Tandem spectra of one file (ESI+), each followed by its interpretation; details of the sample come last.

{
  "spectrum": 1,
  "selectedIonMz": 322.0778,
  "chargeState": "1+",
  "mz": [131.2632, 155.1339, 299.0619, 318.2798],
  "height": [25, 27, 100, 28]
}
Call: Likely siloxane background ion. A better scan would help confirm this. (p = 0.93). RT 292 s.

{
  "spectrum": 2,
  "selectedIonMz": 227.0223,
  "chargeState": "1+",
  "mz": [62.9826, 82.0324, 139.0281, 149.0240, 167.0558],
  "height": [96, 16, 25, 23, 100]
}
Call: Likely siloxane background ion. (p = 0.95) The spectrum may be mixed. RT 291 s.

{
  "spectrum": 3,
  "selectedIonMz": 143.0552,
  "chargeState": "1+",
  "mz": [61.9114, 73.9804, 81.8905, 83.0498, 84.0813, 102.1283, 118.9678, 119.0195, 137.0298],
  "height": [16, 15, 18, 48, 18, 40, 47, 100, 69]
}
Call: Likely magnesium adduct ion: MgC5H11O3+. A better scan would help confirm this. (p = 0.73) The spectrum may be mixed. RT 290 s.

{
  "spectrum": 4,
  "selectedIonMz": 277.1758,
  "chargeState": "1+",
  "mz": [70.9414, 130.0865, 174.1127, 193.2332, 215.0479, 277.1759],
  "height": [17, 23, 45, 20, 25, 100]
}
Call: Tentative composition C12H25N2O5+. A better scan would help confirm this. (p = 0.87). RT 291 s.
Possible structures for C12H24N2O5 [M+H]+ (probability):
  COC(=O)CCNCCN(CCO)CCC(=O)OC (0.11)
  none of these (0.89)
Assigned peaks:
  277.1759 = C12H25N2O5+ precursor
  174.1127 = C8H16NO3+ (loss of C4H9NO2)
  130.0865 = C6H12NO2+ (loss of C6H13NO3)

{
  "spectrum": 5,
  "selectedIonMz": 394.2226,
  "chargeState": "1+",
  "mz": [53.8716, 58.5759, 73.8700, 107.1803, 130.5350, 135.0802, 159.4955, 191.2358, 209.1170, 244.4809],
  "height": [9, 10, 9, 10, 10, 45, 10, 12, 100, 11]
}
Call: Likely Bisphenol A bis(2,3-dihydroxypropyl) ether, CC(C)(c1ccc(OCC(O)CO)cc1)c1ccc(OCC(O)CO)cc1 (C21H28O6, [M+NH4]+). Class: Benzene and substituted derivatives. (p = 0.83). RT 292 s.
Possible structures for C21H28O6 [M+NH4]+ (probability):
  Bisphenol A bis(2,3-dihydroxypropyl) ether, CC(C)(c1ccc(OCC(O)CO)cc1)c1ccc(OCC(O)CO)cc1 (0.83)
  none of these (0.17)
Assigned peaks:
  209.1170 = C12H17O3+ (*C(C)(C)c1ccc(OCC(O)CO)cc1)
  135.0802 = C9H11O+

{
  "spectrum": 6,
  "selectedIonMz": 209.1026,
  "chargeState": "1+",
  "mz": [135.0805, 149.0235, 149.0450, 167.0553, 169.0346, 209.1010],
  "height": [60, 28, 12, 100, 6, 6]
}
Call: Tentative composition C8H17O6+. (p = 0.56) The spectrum may be mixed. RT 291 s.
Possible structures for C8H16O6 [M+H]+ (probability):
  propan-2-yl (2S,3R,4R)-2,3,4,5-tetrahydroxypentanoate, CC(C)OC(=O)C(O)C(O)C(O)CO (0.19)
  none of these (0.81)
Assigned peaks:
  209.1010 = C8H17O6+ precursor
  167.0553 = C5H11O6+ (loss of C3H6)
  149.0450 = C5H9O5+ (loss of C3H8O)

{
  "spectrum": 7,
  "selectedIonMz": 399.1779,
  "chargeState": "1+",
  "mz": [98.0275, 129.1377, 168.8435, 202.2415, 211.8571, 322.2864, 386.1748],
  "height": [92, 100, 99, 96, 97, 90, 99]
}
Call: Ion formula C21H28NaO6+; adduct and structure open. This ion alone may not settle the call. Some main peaks are unassigned, so the spectrum may be mixed. RT 292 s.

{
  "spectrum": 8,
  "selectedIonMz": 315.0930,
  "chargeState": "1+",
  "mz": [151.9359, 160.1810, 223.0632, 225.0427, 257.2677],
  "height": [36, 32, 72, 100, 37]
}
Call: Likely siloxane background ion. A better scan would help confirm this. (p = 0.93). RT 293 s.

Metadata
Organism or sample type: Homo sapiens
Mass spectrometer: Thermo Scientific Q Exactive Orbitrap
Treatment: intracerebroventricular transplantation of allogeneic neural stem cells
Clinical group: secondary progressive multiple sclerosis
Method: lipidomics positive mode
Time: run-in start (before transplantation)
Material: cerebrospinal fluid
This injection: time group: START
Study: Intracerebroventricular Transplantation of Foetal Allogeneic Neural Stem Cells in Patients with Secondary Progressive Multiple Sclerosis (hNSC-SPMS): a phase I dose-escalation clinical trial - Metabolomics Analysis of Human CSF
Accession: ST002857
